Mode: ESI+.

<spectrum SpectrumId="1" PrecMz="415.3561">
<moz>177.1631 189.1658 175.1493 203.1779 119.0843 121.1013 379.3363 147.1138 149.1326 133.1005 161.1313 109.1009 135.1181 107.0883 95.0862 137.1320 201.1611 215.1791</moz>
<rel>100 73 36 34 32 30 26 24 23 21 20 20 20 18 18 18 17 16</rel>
<label>"C13H21+" "" "C13H19+" "C15H23+" "C9H11+" "C9H13+" "C28H43+ (2 H2O lost)" "" "C11H17+" "C10H13+" "C12H17+" "C8H13+" "" "" "C7H11+" "C10H17+" "" "C16H23+"</label>
</spectrum>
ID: Tentative composition C28H47O2+. A better scan would help confirm this. Estimated probability 0.83. Retention 7.3 min.
Structure candidates for C28H46O2 [M+H]+, most likely first: Cholesterol Formate, CC(C)CCCC(C)C1CCC2C3CC=C4CC(OC=O)CCC4(C)C3CCC12C: 0.15 | C=CC(C)(O)CCC(C)C1CCC2C3CC=C4CC(C)(O)CCC4(C)C3CCC12C: 0.03 | other: 0.82

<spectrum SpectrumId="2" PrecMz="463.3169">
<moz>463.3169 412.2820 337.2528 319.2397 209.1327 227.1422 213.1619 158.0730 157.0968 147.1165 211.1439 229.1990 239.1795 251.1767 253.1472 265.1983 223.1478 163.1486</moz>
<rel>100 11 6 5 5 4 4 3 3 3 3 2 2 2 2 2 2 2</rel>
<label>"C29H44NaO3+ precursor" "" "C24H33O+" "" "C16H17+" "" "" "" "" "C11H15+" "" "" "C18H23+" "" "" "" "C17H19+" "C12H19+"</label>
</spectrum>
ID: Composition C29H44NaO3+; not identified further. Another ion of the same compound would help confirm this. Estimated probability 0.96. Retention 7.5 min.

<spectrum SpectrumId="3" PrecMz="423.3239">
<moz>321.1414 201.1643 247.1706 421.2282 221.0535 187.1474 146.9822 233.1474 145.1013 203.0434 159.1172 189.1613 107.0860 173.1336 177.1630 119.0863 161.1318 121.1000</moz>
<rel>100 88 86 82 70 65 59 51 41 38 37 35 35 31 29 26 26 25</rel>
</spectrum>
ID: Composition C29H43O2+; not identified further. Some main peaks are unassigned, so the spectrum may be mixed. Retention 7.5 min.

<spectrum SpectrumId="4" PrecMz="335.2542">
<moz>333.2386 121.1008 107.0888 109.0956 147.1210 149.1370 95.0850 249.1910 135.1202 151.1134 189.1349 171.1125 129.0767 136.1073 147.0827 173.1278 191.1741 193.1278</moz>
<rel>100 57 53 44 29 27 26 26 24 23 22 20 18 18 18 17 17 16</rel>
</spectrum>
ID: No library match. No formula scored well. Low-mass fragments fit 121.1008 C9H13+. Retention 7.6 min.

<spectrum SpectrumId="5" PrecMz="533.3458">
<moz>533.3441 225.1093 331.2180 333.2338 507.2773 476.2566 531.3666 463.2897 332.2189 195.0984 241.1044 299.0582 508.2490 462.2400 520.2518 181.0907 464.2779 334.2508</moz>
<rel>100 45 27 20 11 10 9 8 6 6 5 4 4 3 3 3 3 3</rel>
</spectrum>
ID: Tentative composition C29H50NaO7+. A better scan would help confirm this. Retention 7.7 min.

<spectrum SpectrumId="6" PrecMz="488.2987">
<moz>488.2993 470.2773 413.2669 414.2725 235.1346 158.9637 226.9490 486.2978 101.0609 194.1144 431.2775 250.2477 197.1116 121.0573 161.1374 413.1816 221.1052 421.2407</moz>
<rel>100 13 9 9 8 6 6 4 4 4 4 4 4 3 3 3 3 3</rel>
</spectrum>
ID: Tentative composition C26H43NNaO6+. A better scan would help confirm this. Retention 8.5 min.

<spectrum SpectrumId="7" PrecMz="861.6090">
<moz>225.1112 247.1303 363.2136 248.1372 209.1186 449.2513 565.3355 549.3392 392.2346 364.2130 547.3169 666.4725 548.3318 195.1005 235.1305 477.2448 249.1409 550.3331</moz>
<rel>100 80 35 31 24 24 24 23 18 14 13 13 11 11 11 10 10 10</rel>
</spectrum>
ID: A weak lead: PC 42:7, C50H86NO8P, [M+H]+. What was isolated is the M+1 isotope of that ion. Estimated probability 0.62. Retention 9.2 min.

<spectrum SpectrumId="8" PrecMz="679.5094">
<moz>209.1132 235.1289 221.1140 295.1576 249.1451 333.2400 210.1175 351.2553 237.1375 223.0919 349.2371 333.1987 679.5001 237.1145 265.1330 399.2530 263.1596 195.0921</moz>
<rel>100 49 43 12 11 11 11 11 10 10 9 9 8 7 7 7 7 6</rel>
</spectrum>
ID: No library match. Formula candidates: C35H71N2O10+ (score 0.10, explains 89%). Retention 9.2 min.

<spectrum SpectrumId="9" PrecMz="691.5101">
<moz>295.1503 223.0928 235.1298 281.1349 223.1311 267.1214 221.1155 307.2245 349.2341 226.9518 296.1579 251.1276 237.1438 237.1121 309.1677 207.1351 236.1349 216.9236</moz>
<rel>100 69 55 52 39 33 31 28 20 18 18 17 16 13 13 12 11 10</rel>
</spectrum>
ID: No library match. Formula candidates: C39H72NaO8+ (score 0.20, explains 89%). Retention 9.4 min.

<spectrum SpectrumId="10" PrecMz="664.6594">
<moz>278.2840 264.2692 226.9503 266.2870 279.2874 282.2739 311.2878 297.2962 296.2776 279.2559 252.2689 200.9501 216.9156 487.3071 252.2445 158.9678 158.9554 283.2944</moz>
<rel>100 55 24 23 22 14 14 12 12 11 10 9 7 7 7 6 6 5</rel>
<label>"C19H36N+" "C18H34N+" "" "" "" "" "" "" "" "" "C17H34N+" "" "" "" "" "" "" ""</label>
</spectrum>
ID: Probably Cer 43:1;O2, C43H85NO3, as [M+H]+. Estimated probability 0.82. Retention 10.4 min.

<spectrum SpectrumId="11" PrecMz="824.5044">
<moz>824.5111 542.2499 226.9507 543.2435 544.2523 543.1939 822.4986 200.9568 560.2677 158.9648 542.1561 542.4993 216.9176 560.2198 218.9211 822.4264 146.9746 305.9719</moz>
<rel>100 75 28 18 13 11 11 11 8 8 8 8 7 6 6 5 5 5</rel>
<label>"C44H75NO11P+ precursor" "C26H41NO9P+" "" "" "" "C25H36O11P+" "" "" "" "" "" "" "" "C25H39NO11P+" "" "" "" ""</label>
</spectrum>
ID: Tentative composition C44H75NO11P+. Estimated probability 0.50. Retention 12.2 min.

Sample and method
Source given for the study: animalia
Acquired on: maXis
Preparation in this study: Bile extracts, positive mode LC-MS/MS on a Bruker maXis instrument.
Method: positive mode LC-MS/MS, maXis
Material: bile
Dataset: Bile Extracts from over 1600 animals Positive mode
